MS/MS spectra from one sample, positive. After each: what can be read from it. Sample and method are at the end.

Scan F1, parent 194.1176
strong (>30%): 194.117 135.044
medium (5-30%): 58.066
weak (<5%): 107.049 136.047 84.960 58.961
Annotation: C11H16NO2+; most likely C11H16NO2 as [M]+. No structure assigned. Observed at 124 s.
Fragment ions: 194.117 precursor | 135.044 C8H7O2+ | 107.049 C7H7O+ | 58.066 C3H8N+
Structure candidates for C11H16NO2 [M]+, most likely first: (4-carboxyphenyl)methyl-trimethylazanium, C[N+](C)(C)Cc1ccc(C(=O)O)cc1, p=0.57 | (3-carboxyphenyl)methyl-trimethylazanium, C[N+](C)(C)Cc1cccc(C(=O)O)c1, p=0.06 | something else, p=0.37

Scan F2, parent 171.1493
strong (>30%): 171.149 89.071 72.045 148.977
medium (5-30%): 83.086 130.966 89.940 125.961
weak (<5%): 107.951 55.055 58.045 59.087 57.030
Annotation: C9H19N2O+; most likely C9H18N2O as [M+H]+. No structure assigned. Observed at 124 s.
Fragment ions: 171.149 precursor | 89.071 C3H9N2O+ | 83.086 C6H11+ | 72.045 C3H6NO+
Structure candidates for C9H18N2O [M+H]+, most likely first: 3-Cyclohexyl-1,1-dimethylurea, CN(C)C(=O)NC1CCCCC1, p=0.25 | something else, p=0.75

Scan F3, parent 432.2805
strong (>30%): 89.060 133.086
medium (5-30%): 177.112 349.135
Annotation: [M+NH4]+ of C18H38O10; best candidate, uncertain: Nonaethylene glycol, OCCOCCOCCOCCOCCOCCOCCOCCOCCO. Likely class: Organooxygen compounds. Observed at 124 s.
Fragment ions: 177.112 C8H17O4+ | 133.086 C6H13O3+ | 89.060 C4H9O2+
Structure candidates for C18H38O10 [M+NH4]+, most likely first: Nonaethylene glycol, OCCOCCOCCOCCOCCOCCOCCOCCOCCO, p=0.57 | something else, p=0.43

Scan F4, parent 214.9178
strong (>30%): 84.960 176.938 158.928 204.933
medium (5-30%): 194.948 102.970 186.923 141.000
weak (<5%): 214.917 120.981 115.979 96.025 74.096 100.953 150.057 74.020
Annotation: Reads as inorganic or metal-containing ion. Observed at 132 s.

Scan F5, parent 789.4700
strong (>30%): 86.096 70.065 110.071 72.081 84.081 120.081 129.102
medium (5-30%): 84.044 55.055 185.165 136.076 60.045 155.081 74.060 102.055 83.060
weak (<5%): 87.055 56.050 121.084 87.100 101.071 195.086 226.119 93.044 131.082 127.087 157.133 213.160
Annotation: No formula scored well. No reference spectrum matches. Observed at 148 s.

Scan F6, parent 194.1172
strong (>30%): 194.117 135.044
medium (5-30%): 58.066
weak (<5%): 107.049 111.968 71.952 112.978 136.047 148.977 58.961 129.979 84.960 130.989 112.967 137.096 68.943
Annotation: Tentatively (4-carboxyphenyl)methyl-trimethylazanium, C[N+](C)(C)Cc1ccc(C(=O)O)cc1 or a related isomer (C11H16NO2, [M]+). Observed at 154 s.
Fragment ions: 194.117 precursor | 135.044 C8H7O2+ | 107.049 C7H7O+ | 58.066 C3H8N+
Structure candidates for C11H16NO2 [M]+, most likely first: (4-carboxyphenyl)methyl-trimethylazanium, C[N+](C)(C)Cc1ccc(C(=O)O)cc1, p=0.29 | (3-carboxyphenyl)methyl-trimethylazanium, C[N+](C)(C)Cc1cccc(C(=O)O)c1, p=0.03 | something else, p=0.68

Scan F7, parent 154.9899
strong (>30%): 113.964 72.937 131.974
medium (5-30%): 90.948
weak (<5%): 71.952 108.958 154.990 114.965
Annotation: Reads as inorganic or metal-containing ion. Observed at 157 s.

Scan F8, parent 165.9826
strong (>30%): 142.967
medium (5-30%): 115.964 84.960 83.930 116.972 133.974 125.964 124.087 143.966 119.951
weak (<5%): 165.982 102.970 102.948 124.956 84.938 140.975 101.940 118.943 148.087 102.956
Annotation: Reads as inorganic or metal-containing ion. Observed at 157 s.

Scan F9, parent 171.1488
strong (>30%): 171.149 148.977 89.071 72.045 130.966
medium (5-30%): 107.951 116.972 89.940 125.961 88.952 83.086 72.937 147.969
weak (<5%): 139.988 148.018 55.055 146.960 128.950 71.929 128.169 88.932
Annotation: Tentative composition C9H19N2O+. Observed at 161 s.

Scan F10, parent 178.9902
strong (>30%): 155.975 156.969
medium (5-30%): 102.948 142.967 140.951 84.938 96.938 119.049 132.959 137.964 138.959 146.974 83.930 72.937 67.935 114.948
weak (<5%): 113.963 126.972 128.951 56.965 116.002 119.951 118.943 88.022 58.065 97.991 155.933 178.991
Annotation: Reads as inorganic or metal-containing ion. Observed at 163 s.

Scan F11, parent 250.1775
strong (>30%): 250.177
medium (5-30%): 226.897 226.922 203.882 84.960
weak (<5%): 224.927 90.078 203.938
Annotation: Composition C13H25NNaO2+; not identified further. Another ion of the same compound would help confirm this. Observed at 164 s.

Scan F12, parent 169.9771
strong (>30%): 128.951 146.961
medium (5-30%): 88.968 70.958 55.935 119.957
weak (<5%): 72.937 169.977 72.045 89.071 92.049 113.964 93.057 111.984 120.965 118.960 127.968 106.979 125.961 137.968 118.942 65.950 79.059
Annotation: Reads as inorganic or metal-containing ion. Observed at 165 s.

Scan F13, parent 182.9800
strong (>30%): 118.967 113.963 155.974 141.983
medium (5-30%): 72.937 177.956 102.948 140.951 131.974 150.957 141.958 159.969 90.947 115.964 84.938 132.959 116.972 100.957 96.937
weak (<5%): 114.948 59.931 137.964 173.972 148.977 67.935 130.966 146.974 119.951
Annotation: Reads as inorganic or metal-containing ion. Observed at 172 s.

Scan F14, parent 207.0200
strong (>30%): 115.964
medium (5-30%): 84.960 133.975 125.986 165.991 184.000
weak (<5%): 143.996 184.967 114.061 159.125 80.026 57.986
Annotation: Reads as inorganic or metal-containing ion. Observed at 173 s.

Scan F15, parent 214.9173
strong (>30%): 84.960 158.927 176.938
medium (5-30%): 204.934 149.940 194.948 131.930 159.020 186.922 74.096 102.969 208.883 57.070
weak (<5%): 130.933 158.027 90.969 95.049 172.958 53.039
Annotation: Reads as inorganic or metal-containing ion. Observed at 176 s.

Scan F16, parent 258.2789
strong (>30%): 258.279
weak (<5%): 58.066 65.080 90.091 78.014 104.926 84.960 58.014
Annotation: Composition C16H36NO+; not identified further. Observed at 179 s.

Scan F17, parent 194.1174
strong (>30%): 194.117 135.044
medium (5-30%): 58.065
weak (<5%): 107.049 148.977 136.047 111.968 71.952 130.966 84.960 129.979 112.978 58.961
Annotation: C11H16NO2+; most likely C11H16NO2 as [M]+. No structure assigned. Observed at 184 s.
Fragment ions: 194.117 precursor | 135.044 C8H7O2+ | 107.049 C7H7O+ | 58.065 C3H8N+
Structure candidates for C11H16NO2 [M]+, most likely first: (4-carboxyphenyl)methyl-trimethylazanium, C[N+](C)(C)Cc1ccc(C(=O)O)cc1, p=0.57 | (3-carboxyphenyl)methyl-trimethylazanium, C[N+](C)(C)Cc1cccc(C(=O)O)c1, p=0.06 | something else, p=0.37

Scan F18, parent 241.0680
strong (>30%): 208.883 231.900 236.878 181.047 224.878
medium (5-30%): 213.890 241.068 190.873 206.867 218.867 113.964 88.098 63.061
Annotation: Composition C9H14NaO6+; not identified further. Some main peaks are unassigned, so the spectrum may be mixed. Observed at 184 s.

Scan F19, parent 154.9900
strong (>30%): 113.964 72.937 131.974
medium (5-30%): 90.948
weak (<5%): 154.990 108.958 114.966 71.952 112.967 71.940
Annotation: Reads as inorganic or metal-containing ion. Observed at 187 s.

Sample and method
Acquired on: Q Exactive
Run type: blank
Dataset: ABX 3D Mouse Plates 22-28
